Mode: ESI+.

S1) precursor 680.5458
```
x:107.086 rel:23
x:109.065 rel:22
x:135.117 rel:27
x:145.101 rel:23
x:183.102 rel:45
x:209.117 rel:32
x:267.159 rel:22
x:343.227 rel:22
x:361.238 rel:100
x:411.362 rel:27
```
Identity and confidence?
Best ion formula, uncertain: C40H74NO7+. This ion alone may not settle the call. RT 6.8 min.
Annotated peaks: 107.086 = C8H11+; 109.065 = C7H9O+; 135.117 = C10H15+; 145.101 = C11H13+; 183.102 = C10H15O3+; 209.117 = C12H17O3+; 267.159 = C15H23O4+; 343.227 = C22H31O3+; 361.238 = C22H33O4+

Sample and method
Source: Homo sapiens
Acquired on: Q Exactive
Sample metadata: material: vagina; method: C18 positive ESI, Q Exactive; extract: ethanol-water (9:1); clinical group: healthy
Study: Amerindians UrbanizationGradient
